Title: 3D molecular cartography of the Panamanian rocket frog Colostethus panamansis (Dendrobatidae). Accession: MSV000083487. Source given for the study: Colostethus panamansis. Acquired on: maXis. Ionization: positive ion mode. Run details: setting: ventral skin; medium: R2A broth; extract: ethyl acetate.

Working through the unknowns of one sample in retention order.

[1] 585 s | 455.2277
• mass_to_charge=455.225; y=100; ion=C21H36NaO9+ precursor
• mass_to_charge=211.094; y=25
• mass_to_charge=267.121; y=21
• mass_to_charge=245.136; y=6
• mass_to_charge=171.102; y=5; ion=C9H15O3+
• mass_to_charge=125.095; y=3
• mass_to_charge=189.110; y=3; ion=C9H17O4+
• mass_to_charge=268.125; y=3
• mass_to_charge=246.139; y=2
• mass_to_charge=452.275; y=2
Assignment: Ion formula probably C21H36NaO9+.

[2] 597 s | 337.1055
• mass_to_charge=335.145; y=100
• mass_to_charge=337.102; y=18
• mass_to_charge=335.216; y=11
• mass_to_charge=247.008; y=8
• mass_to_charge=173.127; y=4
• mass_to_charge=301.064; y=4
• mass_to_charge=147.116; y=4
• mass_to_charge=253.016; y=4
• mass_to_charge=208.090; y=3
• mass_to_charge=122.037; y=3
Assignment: Ion formula probably C18H18NaO5+. Another ion of the same compound would help confirm this. Much of the strong signal is not assigned to this ion.

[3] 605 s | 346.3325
• mass_to_charge=298.310; y=100; ion=C19H40NO+ (CH4O2 lost)
• mass_to_charge=346.330; y=63; ion=C20H44NO3+ precursor
• mass_to_charge=299.312; y=24
• mass_to_charge=328.316; y=9
• mass_to_charge=118.085; y=8; ion=C5H12NO2+
• mass_to_charge=344.353; y=7
• mass_to_charge=121.100; y=7; ion=C9H13+
• mass_to_charge=109.099; y=3
• mass_to_charge=105.032; y=3
• mass_to_charge=189.114; y=3
Assignment: The ion is C20H44NO3+. A better scan would help confirm this.
Ranked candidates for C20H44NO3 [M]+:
CCCCCCCCCCCCCCCC[N+](O)(CCO)CCO (in silico) (16%)
other (84%)

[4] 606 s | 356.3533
• mass_to_charge=356.351; y=100; ion=C22H46NO2+ precursor
• mass_to_charge=338.341; y=11; ion=C22H44NO+ (H2O lost)
• mass_to_charge=106.087; y=4; ion=C4H12NO2+
• mass_to_charge=339.343; y=3
• mass_to_charge=102.092; y=2; ion=C5H12NO+
• mass_to_charge=312.331; y=2
• mass_to_charge=338.295; y=1
• mass_to_charge=251.042; y=1
• mass_to_charge=295.140; y=1
• mass_to_charge=105.032; y=1
Assignment: Tentatively n-oleyldiethanolamine, CCCCCCCCC=CCCCCCCCCN(CCO)CCO or a related isomer (C22H45NO2, [M+H]+).
Ranked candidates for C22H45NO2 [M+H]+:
n-oleyldiethanolamine, CCCCCCCCC=CCCCCCCCCN(CCO)CCO (66%)
other (34%)

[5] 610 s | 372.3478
• mass_to_charge=324.326; y=100; ion=C21H42NO+ (CH4O2 lost)
• mass_to_charge=372.345; y=81; ion=C22H46NO3+ precursor
• mass_to_charge=325.329; y=17
• mass_to_charge=354.340; y=15; ion=C22H44NO2+ (H2O lost)
• mass_to_charge=163.108; y=6
• mass_to_charge=107.085; y=5; ion=C8H11+
• mass_to_charge=370.371; y=3
• mass_to_charge=326.331; y=3
• mass_to_charge=125.103; y=3
• mass_to_charge=310.316; y=3
Assignment: Ion formula probably C22H46NO3+.

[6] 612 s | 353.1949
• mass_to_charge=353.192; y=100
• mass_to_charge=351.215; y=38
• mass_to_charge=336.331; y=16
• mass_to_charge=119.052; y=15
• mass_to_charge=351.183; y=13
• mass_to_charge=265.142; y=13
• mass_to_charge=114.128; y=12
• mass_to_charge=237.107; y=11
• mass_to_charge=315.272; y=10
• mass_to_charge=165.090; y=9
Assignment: Ion formula probably C17H30NaO6+. Another ion of the same compound would help confirm this.

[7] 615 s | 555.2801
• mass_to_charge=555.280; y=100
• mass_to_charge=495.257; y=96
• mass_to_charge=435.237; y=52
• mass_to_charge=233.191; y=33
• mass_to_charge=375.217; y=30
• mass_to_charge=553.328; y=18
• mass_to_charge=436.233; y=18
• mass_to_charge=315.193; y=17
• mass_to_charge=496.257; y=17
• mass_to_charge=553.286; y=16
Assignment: Neutral losses: C2H4O2 to 495.257, C6H12O6 to 375.217.

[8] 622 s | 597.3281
• mass_to_charge=597.325; y=100; ion=C29H50NaO11+ precursor
• mass_to_charge=409.223; y=33
• mass_to_charge=595.343; y=31
• mass_to_charge=437.217; y=15; ion=C21H34NaO8+ (C8H16O3 lost)
• mass_to_charge=211.093; y=10; ion=C9H16NaO4+
• mass_to_charge=410.223; y=10
• mass_to_charge=227.131; y=7
• mass_to_charge=125.099; y=6
• mass_to_charge=189.111; y=4; ion=C9H17O4+
• mass_to_charge=387.234; y=4
Assignment: Ion formula probably C29H50NaO11+.

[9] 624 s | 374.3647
• mass_to_charge=326.341; y=100; ion=C21H44NO+ (CH4O2 lost)
• mass_to_charge=374.364; y=90; ion=C22H48NO3+ precursor
• mass_to_charge=327.345; y=20
• mass_to_charge=356.349; y=11; ion=C22H46NO2+ (H2O lost)
• mass_to_charge=312.325; y=7; ion=C20H42NO+ (C2H6O2 lost)
• mass_to_charge=122.080; y=7; ion=C4H12NO3+
• mass_to_charge=118.086; y=6; ion=C5H12NO2+
• mass_to_charge=149.061; y=3
• mass_to_charge=313.339; y=3
• mass_to_charge=151.111; y=2
Assignment: Tentatively N,N-bis(2-hydroxyethyl)octadecan-1-amine oxide, CCCCCCCCCCCCCCCCCC[N+]([O-])(CCO)CCO or a related isomer (C22H47NO3, [M+H]+). Class: Organonitrogen compounds.
Ranked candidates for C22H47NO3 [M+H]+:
N,N-bis(2-hydroxyethyl)octadecan-1-amine oxide, CCCCCCCCCCCCCCCCCC[N+]([O-])(CCO)CCO (62%)
other (38%)

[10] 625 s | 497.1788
• mass_to_charge=497.178; y=100; ion=C25H30NaO9+ precursor
• mass_to_charge=233.078; y=25; ion=C11H14NaO4+
• mass_to_charge=381.095; y=20; ion=C19H18NaO7+ (C6H12O2 lost)
• mass_to_charge=437.255; y=5
• mass_to_charge=382.096; y=4
• mass_to_charge=377.228; y=3
• mass_to_charge=234.082; y=3
• mass_to_charge=494.570; y=3
• mass_to_charge=317.211; y=2
• mass_to_charge=305.102; y=2
Assignment: Likely formula C25H30O9 ([M+Na]+, ion C25H30NaO9+).

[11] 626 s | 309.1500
• mass_to_charge=207.079; y=100; ion=C15H11O+ (C5H10O2 lost)
• mass_to_charge=235.076; y=96; ion=C16H11O2+ (C4H10O lost)
• mass_to_charge=162.067; y=90
• mass_to_charge=229.086; y=57; ion=C14H13O3+ (C6H8 lost)
• mass_to_charge=137.062; y=51
• mass_to_charge=130.043; y=50
• mass_to_charge=147.044; y=39; ion=C9H7O2+ (C11H14O lost)
• mass_to_charge=255.103; y=38; ion=C16H15O3+ (C4H6 lost)
• mass_to_charge=153.054; y=35; ion=C8H9O3+ (C12H12 lost)
• mass_to_charge=201.088; y=34
Assignment: Ion formula probably C20H21O3+. A better scan would help confirm this.

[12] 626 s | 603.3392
• mass_to_charge=227.127; y=100; ion=C12H19O4+
• mass_to_charge=397.222; y=61; ion=C21H33O7+
• mass_to_charge=189.113; y=57; ion=C9H17O4+
• mass_to_charge=415.231; y=52; ion=C21H35O8+ (C9H16O4 lost)
• mass_to_charge=125.095; y=31; ion=C8H13O+
• mass_to_charge=245.138; y=22; ion=C12H21O5+
• mass_to_charge=171.102; y=21; ion=C9H15O3+
• mass_to_charge=153.091; y=20; ion=C9H13O2+
• mass_to_charge=398.225; y=15
• mass_to_charge=416.233; y=15
Assignment: Ion formula probably C30H51O12+.

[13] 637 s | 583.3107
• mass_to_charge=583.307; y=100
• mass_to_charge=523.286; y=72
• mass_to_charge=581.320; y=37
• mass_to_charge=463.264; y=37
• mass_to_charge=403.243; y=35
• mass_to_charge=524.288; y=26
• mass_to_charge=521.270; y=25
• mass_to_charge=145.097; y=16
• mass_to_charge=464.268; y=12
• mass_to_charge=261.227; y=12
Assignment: Neutral losses: C2H4O2 to 523.286, C6H12O6 to 403.243.

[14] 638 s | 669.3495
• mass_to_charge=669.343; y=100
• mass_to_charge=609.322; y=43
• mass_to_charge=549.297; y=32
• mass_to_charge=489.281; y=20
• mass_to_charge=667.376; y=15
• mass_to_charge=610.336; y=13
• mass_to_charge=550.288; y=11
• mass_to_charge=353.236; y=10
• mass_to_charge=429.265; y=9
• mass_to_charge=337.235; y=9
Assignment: Neutral losses: C6H12O6 to 489.281.

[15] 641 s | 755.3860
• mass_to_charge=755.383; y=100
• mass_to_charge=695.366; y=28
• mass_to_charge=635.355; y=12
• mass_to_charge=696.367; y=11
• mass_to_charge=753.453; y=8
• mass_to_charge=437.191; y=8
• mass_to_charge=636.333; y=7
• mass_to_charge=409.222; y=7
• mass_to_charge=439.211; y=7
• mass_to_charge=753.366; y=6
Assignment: Neutral losses: C2H4O2 to 695.366.

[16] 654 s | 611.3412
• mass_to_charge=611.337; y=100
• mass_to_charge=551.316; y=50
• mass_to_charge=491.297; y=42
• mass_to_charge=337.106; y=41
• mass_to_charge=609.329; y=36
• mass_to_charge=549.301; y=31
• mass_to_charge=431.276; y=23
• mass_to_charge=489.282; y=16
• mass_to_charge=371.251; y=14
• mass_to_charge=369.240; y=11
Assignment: Neutral losses: C2H4O2 to 551.316, C6H12O6 to 431.276.

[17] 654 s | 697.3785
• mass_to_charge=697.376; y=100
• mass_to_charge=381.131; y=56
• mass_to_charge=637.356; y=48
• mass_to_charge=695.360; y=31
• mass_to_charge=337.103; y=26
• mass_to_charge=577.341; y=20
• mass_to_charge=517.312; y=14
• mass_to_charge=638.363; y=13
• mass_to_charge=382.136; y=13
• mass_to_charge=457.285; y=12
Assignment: Neutral losses: C2H4O2 to 637.356, C6H12O6 to 517.312.

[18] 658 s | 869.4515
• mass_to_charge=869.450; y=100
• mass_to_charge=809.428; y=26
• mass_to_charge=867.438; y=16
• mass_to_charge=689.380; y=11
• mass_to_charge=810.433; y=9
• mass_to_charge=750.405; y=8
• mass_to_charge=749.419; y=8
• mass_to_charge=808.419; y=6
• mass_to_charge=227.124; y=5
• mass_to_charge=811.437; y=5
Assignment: Neutral losses: C2H4O2 to 809.428, C6H12O6 to 689.380.

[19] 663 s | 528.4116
• mass_to_charge=149.059; y=100; ion=C9H9O2+
• mass_to_charge=526.445; y=15
• mass_to_charge=525.298; y=14
• mass_to_charge=133.085; y=13; ion=C6H13O3+
• mass_to_charge=105.034; y=13; ion=C7H5O+
• mass_to_charge=465.281; y=12
• mass_to_charge=338.343; y=11
• mass_to_charge=526.304; y=11
• mass_to_charge=405.258; y=10
• mass_to_charge=406.265; y=9
Assignment: Likely formula C26H54O9 ([M+NH4]+, ion C26H58NO9+). A better scan would help confirm this.
Ranked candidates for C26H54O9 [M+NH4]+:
CCCCCCCCCCOCCOCCOCCOCCOCCOCCOCCOCCO (32%)
other (68%)

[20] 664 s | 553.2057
• mass_to_charge=553.204; y=100; ion=C28H34NaO10+ precursor
• mass_to_charge=333.094; y=25
• mass_to_charge=149.059; y=18
• mass_to_charge=431.168; y=15
• mass_to_charge=550.628; y=7
• mass_to_charge=334.096; y=5
• mass_to_charge=432.170; y=5
• mass_to_charge=493.316; y=4
• mass_to_charge=433.291; y=4
• mass_to_charge=105.031; y=3; ion=C5H6NaO+
Assignment: Ion formula probably C28H34NaO10+. A better scan would help confirm this.

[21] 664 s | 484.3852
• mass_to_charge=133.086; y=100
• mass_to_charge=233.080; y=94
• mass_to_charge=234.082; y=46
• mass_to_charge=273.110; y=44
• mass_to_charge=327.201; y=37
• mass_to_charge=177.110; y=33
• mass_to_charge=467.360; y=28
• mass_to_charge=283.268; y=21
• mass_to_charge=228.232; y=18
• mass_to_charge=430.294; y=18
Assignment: Ion formula probably C24H54NO8+.

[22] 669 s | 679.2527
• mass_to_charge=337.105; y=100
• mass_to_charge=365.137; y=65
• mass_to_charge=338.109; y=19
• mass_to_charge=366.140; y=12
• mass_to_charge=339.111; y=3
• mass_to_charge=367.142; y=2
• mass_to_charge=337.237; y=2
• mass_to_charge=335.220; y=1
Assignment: Candidate ion formulas, none certain: C40H39O10+, score 0.13.

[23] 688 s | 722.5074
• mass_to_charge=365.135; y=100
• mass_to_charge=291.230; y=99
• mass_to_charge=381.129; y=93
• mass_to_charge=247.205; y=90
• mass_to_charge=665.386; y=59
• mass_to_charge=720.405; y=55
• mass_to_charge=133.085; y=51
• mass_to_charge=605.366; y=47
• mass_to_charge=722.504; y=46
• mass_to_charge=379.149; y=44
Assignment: Ion formula probably C37H72NO12+. A better scan would help confirm this.

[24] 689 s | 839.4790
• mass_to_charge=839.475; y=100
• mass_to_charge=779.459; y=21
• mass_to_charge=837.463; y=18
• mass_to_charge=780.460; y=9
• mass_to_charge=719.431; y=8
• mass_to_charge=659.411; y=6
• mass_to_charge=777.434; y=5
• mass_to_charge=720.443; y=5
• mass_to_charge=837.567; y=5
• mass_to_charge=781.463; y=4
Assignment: Neutral losses: C2H4O2 to 779.459, C6H12O6 to 659.411.

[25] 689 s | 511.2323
• mass_to_charge=511.230; y=100; ion=C27H36NaO8+ precursor
• mass_to_charge=389.196; y=24
• mass_to_charge=261.112; y=12
• mass_to_charge=233.080; y=11
• mass_to_charge=509.340; y=9
• mass_to_charge=508.335; y=8
• mass_to_charge=301.143; y=6
• mass_to_charge=390.194; y=5
• mass_to_charge=451.297; y=4
• mass_to_charge=273.109; y=4; ion=C14H18NaO4+
Assignment: Ion formula probably C27H36NaO8+.

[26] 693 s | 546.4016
• mass_to_charge=247.205; y=100; ion=C17H27O+
• mass_to_charge=291.231; y=90; ion=C19H31O2+
• mass_to_charge=121.064; y=37; ion=C8H9O+
• mass_to_charge=165.092; y=36; ion=C10H13O2+
• mass_to_charge=133.086; y=36
• mass_to_charge=403.231; y=19; ion=C20H35O8+ (C9H21N lost)
• mass_to_charge=292.232; y=18
• mass_to_charge=248.209; y=18
• mass_to_charge=209.117; y=16; ion=C12H17O3+
• mass_to_charge=529.370; y=14; ion=C29H53O8+ (NH3 lost)
Assignment: Tentatively CCCCCCCCCc1ccc(OCCOCCOCCOCCOCCOCCOCCO)cc1 or a related isomer (C29H52O8, [M+NH4]+).
Ranked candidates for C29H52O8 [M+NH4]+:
CCCCCCCCCc1ccc(OCCOCCOCCOCCOCCOCCOCCO)cc1 (21%)
CCCCCCC(C)(C)c1ccc(OCCOCCOCCOCCOCCOCCOCCO)cc1 (17%)
other (62%)

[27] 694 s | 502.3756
• mass_to_charge=247.206; y=100; ion=C17H27O+
• mass_to_charge=121.065; y=63; ion=C8H9O+
• mass_to_charge=291.232; y=63
• mass_to_charge=165.090; y=31; ion=C10H13O2+
• mass_to_charge=359.205; y=23; ion=C18H31O7+ (C9H21N lost)
• mass_to_charge=133.085; y=22
• mass_to_charge=209.118; y=18; ion=C12H17O3+
• mass_to_charge=147.080; y=17; ion=C10H11O+
• mass_to_charge=485.345; y=15; ion=C27H49O7+ (NH3 lost)
• mass_to_charge=248.213; y=10
Assignment: Tentatively CCCCCCCCCc1ccc(OCCOCCOCCOCCOCCOCCO)cc1 or a related isomer (C27H48O7, [M+NH4]+).
Ranked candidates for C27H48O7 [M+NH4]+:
CCCCCCCCCc1ccc(OCCOCCOCCOCCOCCOCCO)cc1 (37%)
CCCCCCC(C)(C)c1ccc(OCCOCCOCCOCCOCCOCCO)cc1 (29%)
CCC(C)CCC(CC)c1ccc(OCCOCCOCCOCCOCCOCCO)cc1 (4%)
other (30%)

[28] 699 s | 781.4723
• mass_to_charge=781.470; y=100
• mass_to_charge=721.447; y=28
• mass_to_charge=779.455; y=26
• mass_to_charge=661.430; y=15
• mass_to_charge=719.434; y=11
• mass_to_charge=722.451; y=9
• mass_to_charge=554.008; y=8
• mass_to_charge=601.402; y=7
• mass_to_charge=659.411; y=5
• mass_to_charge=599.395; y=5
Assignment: Neutral losses: C2H4O2 to 721.447, C6H12O6 to 601.402.

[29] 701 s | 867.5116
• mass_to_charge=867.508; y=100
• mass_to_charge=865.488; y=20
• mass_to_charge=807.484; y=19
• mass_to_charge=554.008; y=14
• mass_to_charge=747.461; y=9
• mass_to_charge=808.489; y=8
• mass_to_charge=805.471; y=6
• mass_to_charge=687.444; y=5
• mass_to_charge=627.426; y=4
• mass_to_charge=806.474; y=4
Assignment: Neutral losses: C2H4O2 to 807.484, C6H12O6 to 687.444.

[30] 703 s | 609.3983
• mass_to_charge=609.395; y=100; ion=C32H58NaO9+ precursor
• mass_to_charge=607.381; y=68
• mass_to_charge=549.379; y=52
• mass_to_charge=489.356; y=36
• mass_to_charge=547.360; y=34
• mass_to_charge=487.343; y=20
• mass_to_charge=548.361; y=15
• mass_to_charge=427.317; y=14; ion=C26H44NaO3+ (C6H14O6 lost)
• mass_to_charge=550.379; y=13
• mass_to_charge=429.334; y=12; ion=C26H46NaO3+ (C6H12O6 lost)
Assignment: Ion formula probably C32H58NaO9+.
